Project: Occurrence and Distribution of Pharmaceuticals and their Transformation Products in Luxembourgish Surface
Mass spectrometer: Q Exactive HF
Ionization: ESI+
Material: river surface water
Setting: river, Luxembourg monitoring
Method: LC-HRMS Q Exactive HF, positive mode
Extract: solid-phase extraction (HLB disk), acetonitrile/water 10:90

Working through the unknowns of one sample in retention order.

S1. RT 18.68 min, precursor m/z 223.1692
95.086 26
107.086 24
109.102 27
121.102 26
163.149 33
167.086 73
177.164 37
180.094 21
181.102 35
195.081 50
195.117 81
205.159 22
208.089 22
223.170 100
Ion C14H23O2+, likely [M+H]+ of C14H22O2; structure open. Estimated probability 0.86.
Fragment ions: 95.086 C7H11+ (C7H12O2 lost) | 107.086 C8H11+ (C6H12O2 lost) | 109.102 C8H13+ (C6H10O2 lost) | 121.102 C9H13+ (C5H10O2 lost) | 163.149 C12H19+ (C2H4O2 lost) | 177.164 C13H21+ (CH2O2 lost) | 205.159 C14H21O+ (H2O lost) | 223.170 C14H23O2+ (precursor)

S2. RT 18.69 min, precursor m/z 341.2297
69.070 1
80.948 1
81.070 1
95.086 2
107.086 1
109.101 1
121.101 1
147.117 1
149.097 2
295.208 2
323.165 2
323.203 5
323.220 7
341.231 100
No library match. No confident formula. Neutral losses: H2O to 323.220. Small ions: 147.117 C11H15+, 121.101 C9H13+, 109.101 C8H13+, 107.086 C8H11+, 95.086 C7H11+, 81.070 C6H9+, 69.070 C5H9+.

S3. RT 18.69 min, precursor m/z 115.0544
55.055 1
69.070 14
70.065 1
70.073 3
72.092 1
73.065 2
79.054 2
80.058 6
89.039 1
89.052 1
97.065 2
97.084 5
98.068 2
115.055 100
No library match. No confident formula. Small ions: 89.039 C7H5+.

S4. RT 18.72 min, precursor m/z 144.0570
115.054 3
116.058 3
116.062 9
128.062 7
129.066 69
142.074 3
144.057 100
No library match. No confident formula. Neutral losses: CO to 116.062.

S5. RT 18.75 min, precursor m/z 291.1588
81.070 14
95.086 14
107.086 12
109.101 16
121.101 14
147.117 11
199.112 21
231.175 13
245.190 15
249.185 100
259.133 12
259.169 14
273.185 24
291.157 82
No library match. No confident formula. Neutral losses: CH4O to 259.133. Small ions: 147.117 C11H15+, 121.101 C9H13+, 109.101 C8H13+, 107.086 C8H11+, 95.086 C7H11+, 81.070 C6H9+.

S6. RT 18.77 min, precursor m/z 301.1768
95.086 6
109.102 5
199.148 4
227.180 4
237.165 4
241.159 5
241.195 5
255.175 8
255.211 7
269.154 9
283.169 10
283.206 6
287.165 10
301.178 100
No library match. No confident formula. Small ions: 109.102 C8H13+, 95.086 C7H11+.

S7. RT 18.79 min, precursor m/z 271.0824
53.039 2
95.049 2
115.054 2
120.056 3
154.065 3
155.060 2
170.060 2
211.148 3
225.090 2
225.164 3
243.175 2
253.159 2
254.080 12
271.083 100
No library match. Ranked ion formulas (unconfirmed): C13H11N4O3+ (score 0.71, explains 75%). If right, neutral C13H10N4O3, [M+H]+. Under C13H11N4O3+: fragment formulas: 170.060 C11H8NO+, 155.060 C10H7N2+, 154.065 C11H8N+, 120.056 C6H6N3+, 115.054 C9H7+, 95.049 C6H7O+, 53.039 C4H5+.

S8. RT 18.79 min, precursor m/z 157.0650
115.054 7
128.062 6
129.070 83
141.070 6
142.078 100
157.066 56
The ion is C11H9O+.

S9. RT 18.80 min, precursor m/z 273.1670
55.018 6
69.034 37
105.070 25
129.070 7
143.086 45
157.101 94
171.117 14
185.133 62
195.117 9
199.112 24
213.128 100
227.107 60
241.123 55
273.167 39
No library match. No confident formula. Small ions: 171.117 C13H15+, 157.101 C12H13+, 143.086 C11H11+, 129.070 C10H9+, 105.070 C8H9+, 69.034 C4H5O+, 55.018 C3H3O+.

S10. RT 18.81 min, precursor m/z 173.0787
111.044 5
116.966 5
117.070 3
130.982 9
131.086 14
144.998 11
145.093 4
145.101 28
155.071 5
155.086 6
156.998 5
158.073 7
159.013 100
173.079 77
Tentative composition C6H14NaO4+. This ion alone may not settle the call.

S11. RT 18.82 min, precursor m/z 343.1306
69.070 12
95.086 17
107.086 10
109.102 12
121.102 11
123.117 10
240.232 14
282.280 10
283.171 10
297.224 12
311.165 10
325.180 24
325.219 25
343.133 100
Tentative composition C21H20NaO3+. This ion alone may not settle the call. Estimated probability 0.66.
Fragment ions: 69.070 C5H9+ | 95.086 C7H11+ | 107.086 C8H11+ | 109.102 C8H13+ | 121.102 C9H13+ | 123.117 C9H15+ | 343.133 C21H20NaO3+ (precursor)

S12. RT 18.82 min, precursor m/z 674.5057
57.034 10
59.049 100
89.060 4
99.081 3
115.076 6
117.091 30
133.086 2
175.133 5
Likely PPG (11), CC(O)COC(C)COC(C)COC(C)COC(C)COC(C)COC(C)COC(C)COC(C)COC(C)COC(C)CO (C33H68O12, [M+NH4]+). Likely class: Organooxygen compounds. Estimated probability 0.85.
Possible structures for C33H68O12 [M+NH4]+ (probability): PPG (11), CC(O)COC(C)COC(C)COC(C)COC(C)COC(C)COC(C)COC(C)COC(C)COC(C)COC(C)CO (85%) | not listed (15%)
Fragment ions: 57.034 C3H5O+ | 59.049 C3H7O+ | 89.060 C4H9O2+ from *COC(C)CO | 115.076 C6H11O2+ | 117.091 C6H13O2+ | 175.133 C9H19O3+

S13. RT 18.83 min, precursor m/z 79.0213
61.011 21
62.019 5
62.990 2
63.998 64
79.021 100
[M+H]+ of C2H6OS: Dimethyl sulfoxide, C[S+](C)[O-]. Estimated probability 0.90.
Possible structures for C2H6OS [M+H]+ (probability): Dimethyl sulfoxide, C[S+](C)[O-] (90%) | not listed (10%)
Fragment ions: 61.011 C2H5S+ (H2O lost) | 79.021 C2H7OS+ (precursor)

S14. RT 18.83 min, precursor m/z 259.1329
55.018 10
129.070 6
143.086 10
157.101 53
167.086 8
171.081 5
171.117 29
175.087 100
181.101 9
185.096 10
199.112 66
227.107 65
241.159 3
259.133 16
Tentative composition C16H19O3+. Estimated probability 0.58.
Fragment ions: 55.018 C3H3O+ | 129.070 C10H9+ (C6H10O3 lost) | 143.086 C11H11+ (C5H8O3 lost) | 157.101 C12H13+ (C4H6O3 lost) | 167.086 C13H11+ (C3H8O3 lost) | 171.081 C12H11O+ (C4H8O2 lost) | 171.117 C13H15+ (C3H4O3 lost) | 181.101 C14H13+ (C2H6O3 lost) | 185.096 C13H13O+ (C3H6O2 lost) | 199.112 C14H15O+ (C2H4O2 lost) | 227.107 C15H15O2+ (CH4O lost) | 259.133 C16H19O3+ (precursor)

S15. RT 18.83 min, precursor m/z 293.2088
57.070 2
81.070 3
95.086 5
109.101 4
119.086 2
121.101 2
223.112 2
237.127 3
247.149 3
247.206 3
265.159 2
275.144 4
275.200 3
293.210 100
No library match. No confident formula. Small ions: 109.101 C8H13+, 95.086 C7H11+, 81.070 C6H9+, 57.070 C4H9+.

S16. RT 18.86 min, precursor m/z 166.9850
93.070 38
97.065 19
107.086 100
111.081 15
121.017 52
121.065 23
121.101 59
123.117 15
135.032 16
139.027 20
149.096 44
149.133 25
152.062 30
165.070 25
Likely inorganic or metal-containing ion. This scan alone may not settle the call. Estimated probability 0.78.

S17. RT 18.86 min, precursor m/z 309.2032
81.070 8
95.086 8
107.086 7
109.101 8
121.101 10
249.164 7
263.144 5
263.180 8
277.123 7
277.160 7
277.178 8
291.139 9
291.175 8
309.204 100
Tentative composition C16H30NaO4+. The call may need more than this one scan.

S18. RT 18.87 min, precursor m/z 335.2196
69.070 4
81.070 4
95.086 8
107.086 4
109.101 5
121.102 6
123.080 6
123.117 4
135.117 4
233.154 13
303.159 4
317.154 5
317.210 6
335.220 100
Tentative composition C18H32NaO4+. Estimated probability 0.57.
Fragment ions: 69.070 C5H9+ | 81.070 C6H9+ | 95.086 C7H11+ | 107.086 C8H11+ | 109.101 C8H13+ | 121.102 C9H13+ | 123.080 C8H11O+ | 123.117 C9H15+ | 135.117 C10H15+ | 233.154 C15H21O2+ (C3H11NaO2 lost) | 317.210 C18H30NaO3+ (H2O lost) | 335.220 C18H32NaO4+ (precursor)

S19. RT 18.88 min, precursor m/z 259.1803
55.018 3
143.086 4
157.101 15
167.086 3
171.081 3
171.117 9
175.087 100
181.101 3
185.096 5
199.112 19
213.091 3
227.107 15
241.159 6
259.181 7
Tentative composition C16H23N2O+. Estimated probability 0.61.
Possible structures for C16H22N2O [M+H]+ (probability): CCC(C)C(C)Nc1cc(OC)cc2cccnc12 (in silico) (13%) | not listed (87%)
Fragment ions: 143.086 C11H11+ (C5H12N2O lost) | 157.101 C12H13+ (C4H10N2O lost) | 171.117 C13H15+ (C3H8N2O lost) | 175.087 C10H11N2O+ (C6H12 lost) | 185.096 C13H13O+ (C3H10N2 lost) | 199.112 C14H15O+ (C2H8N2 lost) | 259.181 C16H23N2O+ (precursor)

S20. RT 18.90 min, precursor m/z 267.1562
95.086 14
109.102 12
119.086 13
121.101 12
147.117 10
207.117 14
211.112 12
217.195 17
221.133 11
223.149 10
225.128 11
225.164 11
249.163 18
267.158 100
Tentative composition C13H24NaO4+. This ion alone may not settle the call.

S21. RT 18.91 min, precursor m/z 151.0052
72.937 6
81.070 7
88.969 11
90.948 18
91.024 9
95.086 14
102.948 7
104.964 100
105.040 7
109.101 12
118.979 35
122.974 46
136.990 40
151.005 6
Likely inorganic or metal-containing ion. Estimated probability 0.80.

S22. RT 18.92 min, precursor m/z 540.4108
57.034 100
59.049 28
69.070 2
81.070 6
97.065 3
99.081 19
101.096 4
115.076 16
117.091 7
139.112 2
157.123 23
Ion C27H58NO9+, likely [M+NH4]+ of C27H54O9; structure open. Likely class: Organooxygen compounds. Estimated probability 0.90.
Possible structures for C27H54O9 [M+NH4]+ (probability): C=CCOCC(C)OCC(C)OCC(C)OCC(C)OCC(C)OCC(C)OCC(C)OCC(C)O (in silico) (19%) | C=CCOC(C)COC(C)COC(C)COC(C)COC(C)COC(C)COC(C)COC(C)CO (in silico) (3%) | not listed (78%)
Fragment ions: 57.034 C3H5O+ | 59.049 C3H7O+ | 81.070 C6H9+ | 99.081 C6H11O+ | 101.096 C6H13O+ | 115.076 C6H11O2+ | 117.091 C6H13O2+ | 157.123 C9H17O2+

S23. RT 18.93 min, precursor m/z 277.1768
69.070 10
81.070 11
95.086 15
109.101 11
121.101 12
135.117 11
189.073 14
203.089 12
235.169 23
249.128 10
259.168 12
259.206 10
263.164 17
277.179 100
Ion C15H26NaO3+, likely [M+Na]+ of C15H26O3; structure open. This scan alone may not settle the call. Estimated probability 0.75.
Fragment ions: 69.070 C5H9+ | 81.070 C6H9+ (C9H17NaO3 lost) | 95.086 C7H11+ (C8H15NaO3 lost) | 109.101 C8H13+ (C7H13NaO3 lost) | 121.101 C9H13+ (C6H13NaO3 lost) | 135.117 C10H15+ (C5H11NaO3 lost) | 235.169 C15H23O2+ (H3NaO lost) | 259.168 C15H24NaO2+ (H2O lost) | 277.179 C15H26NaO3+ (precursor)

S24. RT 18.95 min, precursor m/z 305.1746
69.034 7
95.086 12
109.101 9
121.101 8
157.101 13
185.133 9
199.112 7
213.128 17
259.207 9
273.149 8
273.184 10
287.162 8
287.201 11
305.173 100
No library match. Ranked ion formulas (unconfirmed): C18H25O4+ (score 0.79, explains 74%). Under C18H25O4+: assigned ions: 273.149 C17H21O3+, 213.128 C15H17O+, 199.112 C14H15O+, 185.133 C14H17+, 157.101 C12H13+, 121.101 C9H13+, 109.101 C8H13+, 95.086 C7H11+, 69.034 C4H5O+. Neutral losses: CH4O to 273.149.

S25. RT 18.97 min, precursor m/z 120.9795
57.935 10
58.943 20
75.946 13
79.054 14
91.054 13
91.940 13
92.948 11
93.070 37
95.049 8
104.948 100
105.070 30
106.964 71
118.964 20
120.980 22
Likely inorganic or metal-containing ion. Estimated probability 0.80.

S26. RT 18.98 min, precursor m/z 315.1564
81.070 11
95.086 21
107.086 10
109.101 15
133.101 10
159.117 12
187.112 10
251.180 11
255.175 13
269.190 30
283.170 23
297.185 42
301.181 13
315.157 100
Tentative composition C17H24NaO4+. This scan alone may not settle the call. Estimated probability 0.77.
Fragment ions: 81.070 C6H9+ | 95.086 C7H11+ | 107.086 C8H11+ | 109.101 C8H13+ | 133.101 C10H13+ (C7H11NaO4 lost) | 159.117 C12H15+ (C5H9NaO4 lost) | 187.112 C13H15O+ (C4H9NaO3 lost) | 315.157 C17H24NaO4+ (precursor)

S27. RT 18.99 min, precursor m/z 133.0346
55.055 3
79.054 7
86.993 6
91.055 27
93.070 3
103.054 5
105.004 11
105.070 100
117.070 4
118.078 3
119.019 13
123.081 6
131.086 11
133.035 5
Probably not a sample metabolite as such: magnesium adduct ion, MgC3H9O4+. This scan alone may not settle the call. Estimated probability 0.81.

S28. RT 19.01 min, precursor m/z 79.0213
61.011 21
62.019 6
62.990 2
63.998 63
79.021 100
[M+H]+ of C2H6OS: Dimethyl sulfoxide, C[S+](C)[O-]. Estimated probability 0.90.
Possible structures for C2H6OS [M+H]+ (probability): Dimethyl sulfoxide, C[S+](C)[O-] (90%) | not listed (10%)
Fragment ions: 61.011 C2H5S+ (H2O lost) | 79.021 C2H7OS+ (precursor)

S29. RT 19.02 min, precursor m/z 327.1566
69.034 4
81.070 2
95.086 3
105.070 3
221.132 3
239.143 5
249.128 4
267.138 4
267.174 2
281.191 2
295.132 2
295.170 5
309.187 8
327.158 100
Ion C18H24NaO4+, likely [M+Na]+ of C18H24O4; structure open. Estimated probability 0.90.
Possible structures for C18H24O4 [M+Na]+ (probability): Estetrol, CC12CCC3c4ccc(O)cc4CCC3C1C(O)C(O)C2O (15%) | CC12CCC3c4ccc(O)cc4CC(O)C3C1CC(O)C2O (5%) | CC(C)C12OC1C=C1C3(C)CCC(O)CC3CC3OC13C2=O (3%) | not listed (77%)
Fragment ions: 69.034 C4H5O+ | 81.070 C6H9+ | 95.086 C7H11+ | 105.070 C8H9+ | 221.132 C17H17+ (CH7NaO4 lost) | 239.143 C17H19O+ (CH5NaO3 lost) | 249.128 C18H17O+ (H7NaO3 lost) | 267.138 C18H19O2+ (H5NaO2 lost) | 295.132 C17H20NaO3+ (CH4O lost) | 327.158 C18H24NaO4+ (precursor)
